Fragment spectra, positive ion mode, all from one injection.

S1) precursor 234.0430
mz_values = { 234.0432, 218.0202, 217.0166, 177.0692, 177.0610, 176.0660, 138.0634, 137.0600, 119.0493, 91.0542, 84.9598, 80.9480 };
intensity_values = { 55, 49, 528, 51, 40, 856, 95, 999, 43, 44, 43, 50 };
Best ion formula, uncertain: C8H12NO5S+. The call may need more than this one scan. Observed at 25 s.
Peak formulas, by exact mass: 91.0542 = C7H7+ (CH5NO5S lost); 119.0493 = C8H7O+ (H5NO4S lost); 137.0600 = C8H9O2+ (H3NO3S lost); 217.0166 = C8H9O5S+ (NH3 lost); 234.0432 = precursor

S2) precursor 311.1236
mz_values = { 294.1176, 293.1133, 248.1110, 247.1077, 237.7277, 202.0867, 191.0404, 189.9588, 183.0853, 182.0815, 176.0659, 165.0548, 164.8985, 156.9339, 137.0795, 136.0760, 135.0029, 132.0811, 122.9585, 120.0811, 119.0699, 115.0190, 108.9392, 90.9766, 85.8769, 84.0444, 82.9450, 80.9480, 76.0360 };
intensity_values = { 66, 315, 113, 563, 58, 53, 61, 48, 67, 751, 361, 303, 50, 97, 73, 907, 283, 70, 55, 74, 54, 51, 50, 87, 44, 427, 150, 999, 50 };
Ion formula C14H19N2O6+; adduct and structure open. Likely class: Carboxylic acids and derivatives. This scan alone may not settle the call. Observed at 29 s.
Peak formulas, by exact mass: 84.0444 = C4H6NO+; 119.0699 = C5H11O3+ (C9H8N2O3 lost); 120.0811 = C8H10N+ (C6H9NO6 lost); 132.0811 = C9H10N+ (C5H9NO6 lost); 135.0029 = C2H3N2O5+ (C12H16O lost); 136.0760 = C8H10NO+ (C6H9NO5 lost); 165.0548 = C9H9O3+ (C5H10N2O3 lost); 182.0815 = C9H12NO3+ (C5H7NO3 lost); 202.0867 = C12H12NO2+ (C2H7NO4 lost); 247.1077 = C13H15N2O3+ (CH2O2 + H2O lost); 293.1133 = C14H17N2O5+ (H2O lost)

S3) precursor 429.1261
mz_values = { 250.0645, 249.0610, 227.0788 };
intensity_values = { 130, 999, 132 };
Candidate ion formulas, none certain: C17H25N4O5S2+, score 0.16. Observed at 66 s.

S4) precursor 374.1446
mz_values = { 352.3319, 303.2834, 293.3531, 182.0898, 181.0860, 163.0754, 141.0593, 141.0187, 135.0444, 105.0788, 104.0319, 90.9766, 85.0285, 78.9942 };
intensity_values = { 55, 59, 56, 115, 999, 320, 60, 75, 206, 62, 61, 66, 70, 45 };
Likely formula C16H20O9 ([M+NH4]+, ion C16H24NO9+). Observed at 142 s.
Peak formulas, by exact mass: 85.0285 = C4H5O2+; 135.0444 = C8H7O2+; 141.0187 = C6H5O4+; 163.0754 = C10H11O2+; 181.0860 = C10H13O3+ (C6H11NO6 lost)

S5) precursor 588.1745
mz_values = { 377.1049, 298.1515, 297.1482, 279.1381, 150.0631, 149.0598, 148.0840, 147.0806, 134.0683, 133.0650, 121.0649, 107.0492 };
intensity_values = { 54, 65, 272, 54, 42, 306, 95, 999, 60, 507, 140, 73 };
By mass alone: 121.0649 C8H9O+, 107.0492 C7H7O+. Observed at 180 s.

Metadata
Organism: Homo sapiens
Acquired on: Q Exactive
Study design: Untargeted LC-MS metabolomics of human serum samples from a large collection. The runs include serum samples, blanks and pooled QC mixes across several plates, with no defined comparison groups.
Material: serum
Title: U19 T1000 Serum Untargeted Metabolomics
Tags: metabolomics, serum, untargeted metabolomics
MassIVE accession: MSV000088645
